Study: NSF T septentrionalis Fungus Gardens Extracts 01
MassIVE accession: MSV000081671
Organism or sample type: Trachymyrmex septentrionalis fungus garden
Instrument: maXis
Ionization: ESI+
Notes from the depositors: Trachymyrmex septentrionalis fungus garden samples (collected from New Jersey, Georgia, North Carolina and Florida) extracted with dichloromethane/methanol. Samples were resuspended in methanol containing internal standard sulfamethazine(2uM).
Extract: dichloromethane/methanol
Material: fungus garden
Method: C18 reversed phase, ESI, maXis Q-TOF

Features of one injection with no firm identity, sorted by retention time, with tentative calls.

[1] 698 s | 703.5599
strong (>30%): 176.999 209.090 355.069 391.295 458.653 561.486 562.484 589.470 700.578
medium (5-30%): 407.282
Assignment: Tentative composition C40H76N2NaO6+. Another ion of the same compound would help confirm this. Estimated probability 0.71.
Peak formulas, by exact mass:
562.484 C35H64NO4+ loss of C5H12NNaO2
391.295 C23H39N2O3+
209.090 C8H14N2NaO3+

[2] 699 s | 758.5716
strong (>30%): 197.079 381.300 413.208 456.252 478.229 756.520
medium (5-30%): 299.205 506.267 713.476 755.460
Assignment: Tentative composition C42H81NO8P+. A better scan would help confirm this.

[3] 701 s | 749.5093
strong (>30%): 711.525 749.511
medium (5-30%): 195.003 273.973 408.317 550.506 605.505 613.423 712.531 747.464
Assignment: Tentative composition C43H74O8P+. Another ion of the same compound would help confirm this.

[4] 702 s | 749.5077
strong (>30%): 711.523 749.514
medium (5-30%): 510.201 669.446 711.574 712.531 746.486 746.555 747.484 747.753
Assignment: Tentative composition C43H74O8P+. Another ion of the same compound would help confirm this.

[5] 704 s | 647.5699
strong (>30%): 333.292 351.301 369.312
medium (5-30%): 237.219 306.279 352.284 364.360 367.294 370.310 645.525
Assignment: A weak lead: Cer 40:5;O3, C40H71NO4, [M+NH4]+. Estimated probability 0.58.
Peak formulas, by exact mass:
369.312 C21H41N2O3+
367.294 C21H39N2O3+
352.284 C21H38NO3+
351.301 C21H39N2O2+
306.279 C20H36NO+

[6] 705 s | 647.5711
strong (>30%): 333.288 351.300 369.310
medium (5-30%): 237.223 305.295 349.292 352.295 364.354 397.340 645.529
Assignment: Tentative composition C40H75N2O4+. Estimated probability 0.85.
Peak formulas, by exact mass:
397.340 C23H45N2O3+
369.310 C21H41N2O3+
351.300 C21H39N2O2+
333.288 C21H37N2O+
305.295 C20H37N2+

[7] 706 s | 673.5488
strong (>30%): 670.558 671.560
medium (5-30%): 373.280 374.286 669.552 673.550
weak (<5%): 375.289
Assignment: The ion is C39H74N2NaO5+. Another ion of the same compound would help confirm this. Much of the strong signal is not assigned to this ion.

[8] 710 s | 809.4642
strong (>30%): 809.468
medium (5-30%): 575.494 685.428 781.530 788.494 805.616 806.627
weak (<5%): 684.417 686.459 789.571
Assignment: Tentative composition C41H70NaO14+. A better scan would help confirm this.

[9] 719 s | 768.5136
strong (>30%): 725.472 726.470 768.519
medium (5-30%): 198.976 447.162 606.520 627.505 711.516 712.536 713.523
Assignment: Tentative composition C40H76NNaO9P+. Another ion of the same compound would help confirm this. Estimated probability 0.62.
Peak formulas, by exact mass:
768.519 precursor
726.470 C37H70NNaO9P+ loss of C3H6
725.472 C38H71NaO9P+ loss of C2H5N
198.976 C5H5NaO5P+

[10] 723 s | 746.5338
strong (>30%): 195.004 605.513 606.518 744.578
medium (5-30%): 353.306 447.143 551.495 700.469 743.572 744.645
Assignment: Tentative composition C40H77NO9P+. Estimated probability 0.75.
Peak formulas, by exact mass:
700.469 C38H69O9P+•
605.513 C38H69O5+ loss of C2H8NO4P
353.306 C22H41O3+
195.004 C5H8O6P+

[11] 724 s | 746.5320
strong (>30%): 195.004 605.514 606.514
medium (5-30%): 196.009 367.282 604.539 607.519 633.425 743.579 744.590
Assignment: Tentative composition C40H77NO9P+. Estimated probability 0.75.
Peak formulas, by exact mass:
633.425 C37H62O6P+ loss of C3H15NO3
606.514 C38H71O3P+•
605.514 C38H69O5+ loss of C2H8NO4P
367.282 C22H39O4+
195.004 C5H8O6P+

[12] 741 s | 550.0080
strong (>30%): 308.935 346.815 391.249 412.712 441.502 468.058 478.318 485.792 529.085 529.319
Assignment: Likely inorganic or metal-containing ion. Estimated probability 0.65.
